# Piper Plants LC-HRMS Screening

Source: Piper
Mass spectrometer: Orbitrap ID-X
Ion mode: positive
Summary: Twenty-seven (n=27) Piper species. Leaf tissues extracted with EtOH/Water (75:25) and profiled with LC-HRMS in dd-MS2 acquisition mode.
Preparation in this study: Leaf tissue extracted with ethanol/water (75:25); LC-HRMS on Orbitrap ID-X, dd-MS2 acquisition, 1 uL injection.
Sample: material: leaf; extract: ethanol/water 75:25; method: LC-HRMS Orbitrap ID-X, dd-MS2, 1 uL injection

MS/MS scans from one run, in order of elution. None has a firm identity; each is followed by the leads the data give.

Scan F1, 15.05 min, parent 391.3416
89.0594 100
133.0858 24
149.0233 16
195.1228 6 C8H19O5+
151.0967 4
107.0700 3
86.0962 3
71.0854 2
95.0851 2
67.0539 2
81.0698 2
177.1122 1
256.9719 1
87.0442 1
69.0698 1
232.0278 1
109.1012 1
ID: [M+H]+ of C22H46O5; probably 2-[2-[2-(2-tetradecoxyethoxy)ethoxy]ethoxy]ethanol, CCCCCCCCCCCCCCOCCOCCOCCOCCO or a near isomer.
Candidates for C22H46O5 [M+H]+, with the chance of each: 0.70 2-[2-[2-(2-tetradecoxyethoxy)ethoxy]ethoxy]ethanol, CCCCCCCCCCCCCCOCCOCCOCCOCCO | 0.30 none of these

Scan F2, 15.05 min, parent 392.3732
89.0594 100
151.0964 21 C6H15O4+
133.0857 18
86.0962 17
90.0629 12
149.0235 9
134.0892 5
112.0751 4
107.0701 4
84.0806 4
69.0695 4
195.1229 3
87.0434 3
81.0698 3
183.1518 3
208.1624 3
150.0250 3
ID: [M+NH4]+ of C22H46O4; a weak lead is 2-[2-(2-hexadecoxyethoxy)ethoxy]ethanol, CCCCCCCCCCCCCCCCOCCOCCOCCO or something close to it.
Candidates for C22H46O4 [M+NH4]+, with the chance of each: 0.66 2-[2-(2-hexadecoxyethoxy)ethoxy]ethanol, CCCCCCCCCCCCCCCCOCCOCCOCCO | 0.34 none of these

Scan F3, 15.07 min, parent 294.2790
112.0752 100 C6H10NO+
86.0959 91 C5H12N+
69.0694 49 C5H9+
294.2792 18 C19H36NO+ (precursor)
154.1221 13 C9H16NO+
84.0803 10 C5H10N+
168.1380 7 C10H18NO+
98.0596 6 C5H8NO+
72.0803 5 C4H10N+
182.1537 5 C11H20NO+
57.0695 3
67.0538 3
70.0647 2
196.1689 2
140.1064 2
83.0851 2
97.1007 2
81.0695 2
ID: Tentatively the lipid FA 14:1 amide of piperidine (C19H35NO, [M+H]+).

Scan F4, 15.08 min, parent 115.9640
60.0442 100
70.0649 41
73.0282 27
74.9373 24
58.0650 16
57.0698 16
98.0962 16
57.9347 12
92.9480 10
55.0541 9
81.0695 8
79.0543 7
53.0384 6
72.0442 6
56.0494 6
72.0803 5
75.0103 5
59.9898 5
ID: No annotation.

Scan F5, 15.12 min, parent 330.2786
98.0598 100 C5H8NO+
72.0805 71 C4H10N+
67.0540 34 C5H7+
81.0696 29 C6H9+
70.0649 29 C4H8N+
79.0540 25 C6H7+
93.0696 24 C7H9+
95.0853 22 C7H11+
119.0854 18 C9H11+
107.0853 18 C8H11+
121.1010 18 C9H13+
91.0540 17 C7H7+
133.0647 15 C9H9O+
69.0696 14 C5H9+
105.0696 13 C8H9+
124.0755 13 C7H10NO+
147.0804 13 C10H11O+
133.1010 13 C10H13+
ID: Tentatively the lipid FA 18:4 amide of pyrrolidine (C22H35NO, [M+H]+).

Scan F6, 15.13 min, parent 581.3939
166.0861 100 C9H12NO2+
98.0597 12 C5H8NO+
397.2387 12
276.1236 8
165.0546 6 C9H9O3+
205.0495 5 C11H9O4+
306.2800 4
152.0703 4
138.0909 3
358.2744 1
121.0643 1
330.2790 1
235.0593 1
ID: Likely formula C35H52N2O5 ([M+H]+, ion C35H53N2O5+). A better scan would help confirm this.

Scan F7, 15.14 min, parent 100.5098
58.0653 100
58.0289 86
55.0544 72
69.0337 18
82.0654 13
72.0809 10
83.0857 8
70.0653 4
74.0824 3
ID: Not annotated.

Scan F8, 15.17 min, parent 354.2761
72.0805 100 C4H10N+
98.0598 87 C5H8NO+
99.0632 46
73.0839 36
336.3174 22
100.0647 11
70.0648 10 C4H8N+
81.0696 6 C6H9+
140.1069 6 C8H14NO+
141.1101 5
69.0696 5 C5H9+
95.0851 5 C7H11+
155.1259 5
154.1223 5 C9H16NO+
169.1418 4
67.0539 4
71.0682 4
156.1288 4
ID: Tentatively the lipid FA 18:3 amide of pyrrolidine (C22H37NO, [M+Na]+). Another ion of the same compound would help confirm this.

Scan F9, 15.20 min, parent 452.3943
89.0594 100
133.0857 38
90.0628 21
134.0891 13
239.1491 4 C10H23O6+
240.1525 4
195.1226 3
151.0964 3
177.1128 2
87.0438 2
107.0701 1
198.1895 1
152.1002 1
ID: [M+NH4]+ of C24H50O6; a weak lead is CCCCCCCCCCCCCCOCCOCCOCCOCCOCCO or something close to it.
Candidates for C24H50O6 [M+NH4]+, with the chance of each: 0.51 CCCCCCCCCCCCCCOCCOCCOCCOCCOCCO | 0.49 none of these

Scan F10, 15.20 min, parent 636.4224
495.4036 100 C30H55O5+
81.0694 82 C6H9+
95.0851 77 C7H11+
147.1164 35 C11H15+
208.1693 32 C13H22NO+
85.0644 25 C5H9O+
109.1007 23 C8H13+
226.1797 23 C13H24NO2+
165.1268 21 C11H17O+
313.2736 18 C19H37O3+
123.1164 18 C9H15+
83.0850 17 C6H11+
97.1008 11 C7H13+
137.1320 11 C10H17+
85.1007 10 C6H13+
257.1746 10 C14H25O4+
119.0852 9 C9H11+
183.1374 9 C11H19O2+
ID: Tentatively the lipid PE 27:1;O (C32H62NO9P, [M+H]+).

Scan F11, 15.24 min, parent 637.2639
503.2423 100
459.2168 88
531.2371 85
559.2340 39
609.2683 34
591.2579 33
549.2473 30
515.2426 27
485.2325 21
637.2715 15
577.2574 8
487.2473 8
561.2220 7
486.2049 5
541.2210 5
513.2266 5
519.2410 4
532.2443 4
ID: Precursor loses CO to 609.2683, CH2O2 to 591.2579.

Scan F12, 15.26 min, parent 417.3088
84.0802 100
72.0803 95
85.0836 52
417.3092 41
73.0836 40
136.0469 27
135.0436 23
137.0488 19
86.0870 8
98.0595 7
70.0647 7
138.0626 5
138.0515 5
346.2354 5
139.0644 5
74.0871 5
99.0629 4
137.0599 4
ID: Low-mass fragments fit 98.0595 C5H8NO+, 84.0802 C5H10N+, 72.0803 C4H10N+, 70.0647 C4H8N+. Possible markers: 84.0802 (lysine or pipecolate immonium).

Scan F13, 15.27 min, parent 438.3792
89.0594 100
133.0858 42
72.0805 25
98.0598 23
135.0440 17
70.0648 8
239.1492 5 C10H23O6+
177.1124 4
195.1227 3
151.0962 3
87.0438 3
161.0598 3
131.0490 2
175.0752 1
140.1068 1
84.0809 1
67.0541 1
85.1011 1
ID: The ion is C23H52NO6+. Class: Organooxygen compounds. A better scan would help confirm this.

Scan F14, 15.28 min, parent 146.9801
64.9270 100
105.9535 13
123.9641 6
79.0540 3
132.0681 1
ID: Likely inorganic or metal-containing ion. A better scan would help confirm this.

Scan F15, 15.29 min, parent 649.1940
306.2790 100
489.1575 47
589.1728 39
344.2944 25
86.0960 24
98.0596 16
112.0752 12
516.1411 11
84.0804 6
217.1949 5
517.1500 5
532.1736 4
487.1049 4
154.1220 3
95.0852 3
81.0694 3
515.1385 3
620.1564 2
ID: Precursor loses C2H4O2 to 589.1728. Low-mass fragments fit 112.0752 C6H10NO+, 98.0596 C5H8NO+, 86.0960 C5H12N+, 84.0804 C5H10N+. Possible markers: 86.0960 (leucine or isoleucine immonium).
